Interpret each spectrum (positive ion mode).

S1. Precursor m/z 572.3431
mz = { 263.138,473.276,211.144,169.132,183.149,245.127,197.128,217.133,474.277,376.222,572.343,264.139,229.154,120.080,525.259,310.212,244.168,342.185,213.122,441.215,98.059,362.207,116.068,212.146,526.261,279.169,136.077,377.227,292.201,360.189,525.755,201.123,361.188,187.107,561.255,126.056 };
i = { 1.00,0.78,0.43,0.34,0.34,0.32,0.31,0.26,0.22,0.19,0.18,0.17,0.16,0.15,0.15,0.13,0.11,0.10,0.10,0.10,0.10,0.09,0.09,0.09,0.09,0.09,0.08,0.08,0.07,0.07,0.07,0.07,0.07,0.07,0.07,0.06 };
assignment = ["","C25H37N4O5+ (loss of C5H9NO)","C11H19N2O2+","","C10H19N2O+","","C10H17N2O2+","C13H17N2O+","","","precursor","","C11H21N2O3+","C8H10N+","","","","C19H24N3O3+","C10H17N2O3+","C23H29N4O5+","C5H8NO+","","","","","","C8H10NO+","","","","","C9H17N2O3+","C18H25N4O4+","C8H15N2O3+","","C6H8NO2+"]
Interpretation: Tentatively CC(C)CC(NC(=O)C(Cc1ccccc1)NC(=O)C1CCCN1C(=O)C1CCCN1C(=O)C(N)C(C)C)C(=O)O or a related isomer (C30H45N5O6, [M+H]+). Estimated probability 0.51. RT = 4.0 min

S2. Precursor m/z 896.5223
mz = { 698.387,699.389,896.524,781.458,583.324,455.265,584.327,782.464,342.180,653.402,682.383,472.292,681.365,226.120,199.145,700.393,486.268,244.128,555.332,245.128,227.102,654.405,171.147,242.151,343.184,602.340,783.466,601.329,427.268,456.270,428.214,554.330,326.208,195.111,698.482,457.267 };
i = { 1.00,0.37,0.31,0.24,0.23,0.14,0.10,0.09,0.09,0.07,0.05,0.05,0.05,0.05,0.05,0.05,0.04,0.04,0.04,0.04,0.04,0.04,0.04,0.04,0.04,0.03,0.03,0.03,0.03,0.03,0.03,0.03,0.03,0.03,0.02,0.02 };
assignment = ["","","precursor","","","","","","","","","","","","C10H19N2O2+","","","","","","","","","","","","","","","","","","","","",""]
Interpretation: Best ion formula, uncertain: C45H70N9O10+. Estimated probability 0.56. RT = 4.0 min

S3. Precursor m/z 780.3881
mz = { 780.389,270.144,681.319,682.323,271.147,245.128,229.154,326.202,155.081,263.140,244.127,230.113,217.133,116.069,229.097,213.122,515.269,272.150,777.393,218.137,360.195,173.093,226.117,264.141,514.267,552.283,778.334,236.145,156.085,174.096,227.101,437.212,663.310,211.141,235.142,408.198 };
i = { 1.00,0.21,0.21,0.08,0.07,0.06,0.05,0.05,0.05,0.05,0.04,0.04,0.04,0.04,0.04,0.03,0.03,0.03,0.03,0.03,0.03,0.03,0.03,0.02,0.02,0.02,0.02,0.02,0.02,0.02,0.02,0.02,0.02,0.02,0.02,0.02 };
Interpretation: Best ion formula, uncertain: C37H55N7NaO10+. Another ion of the same compound would help confirm this. Estimated probability 0.71. RT = 3.7 min

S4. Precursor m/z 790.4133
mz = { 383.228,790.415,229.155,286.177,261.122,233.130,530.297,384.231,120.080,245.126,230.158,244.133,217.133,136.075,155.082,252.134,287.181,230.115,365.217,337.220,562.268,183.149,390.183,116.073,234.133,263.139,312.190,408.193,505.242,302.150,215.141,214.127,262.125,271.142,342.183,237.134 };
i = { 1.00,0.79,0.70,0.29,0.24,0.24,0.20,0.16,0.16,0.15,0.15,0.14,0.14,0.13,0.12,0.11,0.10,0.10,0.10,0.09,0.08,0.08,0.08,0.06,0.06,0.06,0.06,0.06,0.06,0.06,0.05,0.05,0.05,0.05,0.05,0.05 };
assignment = ["","precursor","C11H21N2O3+","","","","","","C8H10N+","","","","C13H17N2O+","C8H10NO+","C7H11N2O2+","C12H18N3O3+","","","","","","C10H19N2O+","","","","C14H19N2O3+","","","","C16H20N3O3+","","","","","",""]
Interpretation: [M+H]+ of C41H55N7O9; probably CCC(C)C(NC(=O)C1CCCN1C(=O)CNC(=O)C1CCCN1C(=O)C(Cc1ccccc1)NC(=O)C1CCCN1C(=O)C(N)Cc1ccc(O)cc1)C(=O)O or a near isomer. Estimated probability 0.71. RT = 4.0 min.
Structure candidates for C41H55N7O9 [M+H]+, most likely first: CCC(C)C(NC(=O)C1CCCN1C(=O)CNC(=O)C1CCCN1C(=O)C(Cc1ccccc1)NC(=O)C1CCCN1C(=O)C(N)Cc1ccc(O)cc1)C(=O)O 71%; other 29%

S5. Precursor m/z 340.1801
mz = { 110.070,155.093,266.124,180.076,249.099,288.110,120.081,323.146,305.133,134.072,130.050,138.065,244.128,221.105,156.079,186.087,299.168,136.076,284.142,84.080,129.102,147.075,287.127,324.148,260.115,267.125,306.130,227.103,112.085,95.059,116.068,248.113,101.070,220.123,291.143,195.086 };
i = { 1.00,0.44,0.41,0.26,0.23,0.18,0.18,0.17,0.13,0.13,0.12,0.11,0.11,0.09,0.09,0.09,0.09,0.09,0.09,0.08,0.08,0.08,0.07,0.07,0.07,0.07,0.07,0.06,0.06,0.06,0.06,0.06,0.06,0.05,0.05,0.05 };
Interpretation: Reads as metal adduct ion. Estimated probability 0.62. RT = 2.2 min

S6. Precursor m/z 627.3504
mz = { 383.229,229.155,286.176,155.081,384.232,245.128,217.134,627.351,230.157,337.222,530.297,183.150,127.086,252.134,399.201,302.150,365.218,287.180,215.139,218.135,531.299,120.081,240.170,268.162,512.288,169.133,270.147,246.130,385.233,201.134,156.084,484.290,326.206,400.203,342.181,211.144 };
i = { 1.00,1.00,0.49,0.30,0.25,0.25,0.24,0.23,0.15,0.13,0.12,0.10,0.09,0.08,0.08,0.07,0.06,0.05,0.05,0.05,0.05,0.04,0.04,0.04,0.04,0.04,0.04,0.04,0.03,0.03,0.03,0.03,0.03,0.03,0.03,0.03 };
assignment = ["","C11H21N2O3+","C13H24N3O4+","C7H11N2O2+","","C14H17N2O2+","C13H17N2O+","precursor","","","C27H40N5O6+ (loss of C5H7NO)","C10H19N2O+","C6H11N2O+","C12H18N3O3+","","C16H20N3O3+","","","C10H19N2O3+","","","C8H10N+","","C8H22N5O5+","","","","","","","","","","","",""]
Interpretation: [M+H]+ of C32H46N6O7; probably Isoleucine, L-prolyl-phenylalanyl-prolylglycyl-prolyl-, CCC(C)C(NC(=O)C1CCCN1C(=O)CNC(=O)C1CCCN1C(=O)C(Cc1ccccc1)NC(=O)C1CCCN1)C(=O)O or a near isomer. Class: Polypeptides. Estimated probability 0.70. RT = 3.6 min.
Structure candidates for C32H46N6O7 [M+H]+, most likely first: Isoleucine, L-prolyl-phenylalanyl-prolylglycyl-prolyl-, CCC(C)C(NC(=O)C1CCCN1C(=O)CNC(=O)C1CCCN1C(=O)C(Cc1ccccc1)NC(=O)C1CCCN1)C(=O)O 70%; CC(C)CC(NC(=O)C1CCCN1C(=O)CNC(=O)C1CCCN1C(=O)C(Cc1ccccc1)NC(=O)C1CCCN1)C(=O)O (in silico) 3%; other 27%

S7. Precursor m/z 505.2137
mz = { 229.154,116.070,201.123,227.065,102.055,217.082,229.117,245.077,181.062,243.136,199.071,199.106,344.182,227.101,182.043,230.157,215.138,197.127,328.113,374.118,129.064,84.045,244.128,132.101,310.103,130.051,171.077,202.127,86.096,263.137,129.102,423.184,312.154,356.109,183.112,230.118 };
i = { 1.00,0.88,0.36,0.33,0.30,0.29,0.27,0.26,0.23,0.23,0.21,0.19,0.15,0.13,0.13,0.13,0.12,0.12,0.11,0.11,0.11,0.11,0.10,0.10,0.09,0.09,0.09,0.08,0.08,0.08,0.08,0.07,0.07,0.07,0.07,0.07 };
assignment = ["C11H21N2O3+","C5H10NO2+","C9H17N2O3+","C9H11N2O5+","C4H8NO2+","C8H13N2O5+","C10H17N2O4+","C9H13N2O6+","C8H9N2O3+","","C8H11N2O4+","C9H15N2O3+","C15H26N3O6+","","","","C10H19N2O3+","","C13H18N3O7+","C14H20N3O9+","","C4H6NO+","C10H18N3O4+","C6H14NO2+","C13H16N3O6+","C5H8NO3+","C7H11N2O3+","","C5H12N+","","C6H13N2O+","","C14H22N3O5+","C14H18N3O8+","C9H15N2O2+","C14H16NO2+"]
Interpretation: Best ion formula, uncertain: C20H33N4O11+. Estimated probability 0.51. RT = 2.2 min

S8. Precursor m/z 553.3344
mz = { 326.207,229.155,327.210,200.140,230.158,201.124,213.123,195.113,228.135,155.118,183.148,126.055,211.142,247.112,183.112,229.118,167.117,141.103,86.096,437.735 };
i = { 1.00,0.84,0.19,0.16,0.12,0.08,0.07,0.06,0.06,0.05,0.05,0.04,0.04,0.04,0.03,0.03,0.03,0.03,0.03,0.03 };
assignment = ["","C11H21N2O3+","","C9H18N3O2+","","C9H17N2O3+","C10H17N2O3+","C10H15N2O2+","C10H18N3O3+","C8H15N2O+","C10H19N2O+","C6H8NO2+","","","","","","","",""]
Interpretation: Tentatively CCC(C)C(NC(=O)C(N)CC(N)=O)C(=O)N1CCCC1C(=O)N1CCCC1C(=O)NC(CC(C)C)C(=O)O or a related isomer (C26H44N6O7, [M+H]+). This scan alone may not settle the call. Estimated probability 0.52. RT = 3.5 min.
Structure candidates for C26H44N6O7 [M+H]+, most likely first: CCC(C)C(NC(=O)C(N)CC(N)=O)C(=O)N1CCCC1C(=O)N1CCCC1C(=O)NC(CC(C)C)C(=O)O 30%; CCC(C)C(NC(=O)C1CCCN1C(=O)C1CCCN1C(=O)C(NC(=O)C(N)CC(N)=O)C(C)CC)C(=O)O (in silico) 9%; other 61%

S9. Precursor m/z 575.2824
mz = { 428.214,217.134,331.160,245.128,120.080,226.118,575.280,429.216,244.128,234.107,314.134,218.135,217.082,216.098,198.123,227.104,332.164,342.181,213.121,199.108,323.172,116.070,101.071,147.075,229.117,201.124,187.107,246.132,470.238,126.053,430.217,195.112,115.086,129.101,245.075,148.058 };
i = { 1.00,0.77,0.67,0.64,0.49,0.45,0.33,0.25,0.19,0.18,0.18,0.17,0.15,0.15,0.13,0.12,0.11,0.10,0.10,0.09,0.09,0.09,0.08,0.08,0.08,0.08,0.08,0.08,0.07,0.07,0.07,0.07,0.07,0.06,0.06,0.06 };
assignment = ["","C13H17N2O+","","C14H17N2O2+","C8H10N+","C10H16N3O3+","precursor","","","C8H16N3O5+","","","","C8H14N3O4+","C9H16N3O2+","","","","","C9H15N2O3+","","C5H10NO2+","C4H9N2O+","","","C9H17N2O3+","C8H15N2O3+","","C24H32N5O5+","","","C10H15N2O2+","C5H11N2O+","C6H13N2O+","",""]
Interpretation: [M+H]+ of C27H38N6O8; probably NC(=O)CCC(NC(=O)C1CCCN1C(=O)C1CCCN1C(=O)C(N)Cc1ccccc1)C(=O)NC(CO)C(=O)O or a near isomer. Estimated probability 0.75. RT = 2.5 min.
Structure candidates for C27H38N6O8 [M+H]+, most likely first: NC(=O)CCC(NC(=O)C1CCCN1C(=O)C1CCCN1C(=O)C(N)Cc1ccccc1)C(=O)NC(CO)C(=O)O 75%; other 25%

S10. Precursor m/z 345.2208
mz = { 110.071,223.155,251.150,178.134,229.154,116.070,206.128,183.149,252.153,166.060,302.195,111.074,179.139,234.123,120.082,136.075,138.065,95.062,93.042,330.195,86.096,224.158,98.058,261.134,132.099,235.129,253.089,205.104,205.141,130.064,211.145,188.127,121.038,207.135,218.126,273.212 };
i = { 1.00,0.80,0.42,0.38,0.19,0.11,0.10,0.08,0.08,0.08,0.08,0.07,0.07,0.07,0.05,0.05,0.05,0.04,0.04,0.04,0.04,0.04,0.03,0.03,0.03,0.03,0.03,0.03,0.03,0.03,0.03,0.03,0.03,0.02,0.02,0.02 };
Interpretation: Reads as magnesium adduct ion (MgC13H34N2O5Na+). Estimated probability 0.51. RT = 3.8 min

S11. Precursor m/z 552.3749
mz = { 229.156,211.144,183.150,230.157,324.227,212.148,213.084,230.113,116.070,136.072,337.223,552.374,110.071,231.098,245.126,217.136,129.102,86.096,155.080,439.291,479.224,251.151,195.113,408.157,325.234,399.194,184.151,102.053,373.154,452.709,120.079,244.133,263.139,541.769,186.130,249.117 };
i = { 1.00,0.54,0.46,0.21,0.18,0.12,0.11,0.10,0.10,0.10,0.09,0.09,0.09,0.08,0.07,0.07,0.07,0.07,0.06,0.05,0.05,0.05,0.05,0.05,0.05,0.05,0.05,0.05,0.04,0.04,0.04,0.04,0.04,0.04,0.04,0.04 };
assignment = ["C11H21N2O3+","C11H19N2O2+","C10H19N2O+","","","","C4H13N4O6+","C9H16N3O4+","C5H10NO2+","C3H10N3O3+","C17H29N4O3+","precursor","C5H8N3+","C9H15N2O5+","","C13H17N2O+","C6H13N2O+","C5H12N+","","","","","C10H15N2O2+","","","","","","","","C8H10N+","C15H18NO2+","C14H19N2O3+","","","C8H17N4O5+"]
Interpretation: Likely formula C28H49N5O6 ([M+H]+, ion C28H50N5O6+). Estimated probability 0.87. RT = 4.0 min.
Structure candidates for C28H49N5O6 [M+H]+, most likely first: CC(C)CC(N)C(=O)N1CCCC1C(=O)NC(CC(C)C)C(=O)N1CCCC1C(=O)NC(CC(C)C)C(=O)O 11%; CCC(C)C(N)C(=O)N1CCCC1C(=O)NC(C(=O)N1CCCC1C(=O)NC(C(=O)O)C(C)CC)C(C)CC (in silico) 4%; other 85%

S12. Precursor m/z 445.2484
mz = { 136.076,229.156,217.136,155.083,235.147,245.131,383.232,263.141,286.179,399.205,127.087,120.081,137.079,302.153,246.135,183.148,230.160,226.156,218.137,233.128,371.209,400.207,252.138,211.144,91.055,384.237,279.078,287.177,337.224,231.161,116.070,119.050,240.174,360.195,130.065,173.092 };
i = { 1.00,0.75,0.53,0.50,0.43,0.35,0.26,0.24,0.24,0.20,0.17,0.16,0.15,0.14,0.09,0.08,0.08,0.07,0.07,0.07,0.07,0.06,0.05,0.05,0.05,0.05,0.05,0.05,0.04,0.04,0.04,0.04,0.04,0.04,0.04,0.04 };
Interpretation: Precursor loses C2H6O to 399.205. Formula candidates: C28H33N2O3+ (score 0.46, explains 93%). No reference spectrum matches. RT = 4.1 min

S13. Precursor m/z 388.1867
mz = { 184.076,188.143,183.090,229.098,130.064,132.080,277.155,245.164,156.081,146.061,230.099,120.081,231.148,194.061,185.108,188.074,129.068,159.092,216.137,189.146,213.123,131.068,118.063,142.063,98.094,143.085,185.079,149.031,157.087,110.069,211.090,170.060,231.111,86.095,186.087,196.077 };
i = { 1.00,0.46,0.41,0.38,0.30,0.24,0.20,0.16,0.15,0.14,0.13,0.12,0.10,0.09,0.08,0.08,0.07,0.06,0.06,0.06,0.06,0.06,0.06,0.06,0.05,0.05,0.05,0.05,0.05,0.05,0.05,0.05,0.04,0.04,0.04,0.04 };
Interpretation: Formula candidates: C20H26N3O5+ (score 0.43, explains 97%). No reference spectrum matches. RT = 4.3 min

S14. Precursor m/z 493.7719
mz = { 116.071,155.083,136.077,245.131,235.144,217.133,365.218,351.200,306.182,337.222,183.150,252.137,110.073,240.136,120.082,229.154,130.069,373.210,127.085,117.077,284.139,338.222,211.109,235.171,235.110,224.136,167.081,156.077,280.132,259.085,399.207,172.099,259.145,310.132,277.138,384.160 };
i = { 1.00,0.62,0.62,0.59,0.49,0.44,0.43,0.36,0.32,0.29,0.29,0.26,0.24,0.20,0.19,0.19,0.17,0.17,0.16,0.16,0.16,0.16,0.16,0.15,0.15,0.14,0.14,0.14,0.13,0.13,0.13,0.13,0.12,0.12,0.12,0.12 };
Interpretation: Small ions: 116.071 C5H10NO2+. Formula: undetermined. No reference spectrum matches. RT = 4.2 min

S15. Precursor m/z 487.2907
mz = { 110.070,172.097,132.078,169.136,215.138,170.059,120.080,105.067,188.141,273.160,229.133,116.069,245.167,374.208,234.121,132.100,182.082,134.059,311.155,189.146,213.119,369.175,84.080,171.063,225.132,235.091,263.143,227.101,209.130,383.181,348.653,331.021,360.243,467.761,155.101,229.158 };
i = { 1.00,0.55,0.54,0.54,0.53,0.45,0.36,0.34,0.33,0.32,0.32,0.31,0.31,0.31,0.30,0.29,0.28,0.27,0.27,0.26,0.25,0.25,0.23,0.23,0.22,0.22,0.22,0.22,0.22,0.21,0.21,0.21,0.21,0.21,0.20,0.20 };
assignment = ["C5H8N3+","C8H14NO3+","","","C10H19N2O3+","","C8H10N+","C3H9N2O2+","","C16H21N2O2+","C14H17N2O+","","C15H21N2O+","","","","C9H12NO3+","","","","C5H17N4O5+","","C5H10N+","","","","C19H19O+","C10H15N2O4+","C11H17N2O2+","","","","C24H30N3+","","","C16H21O+"]
Interpretation: Likely formula C26H38N4O5 ([M+H]+, ion C26H39N4O5+). This scan alone may not settle the call. Estimated probability 0.73. RT = 4.3 min

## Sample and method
Source given for the study: environmental samples
Instrument: maXis
Preparation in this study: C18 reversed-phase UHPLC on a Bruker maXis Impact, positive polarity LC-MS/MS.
Setting: cave
Material: bacterial isolate
Data set: Cave Bacteria Metabolic Profiling
Repository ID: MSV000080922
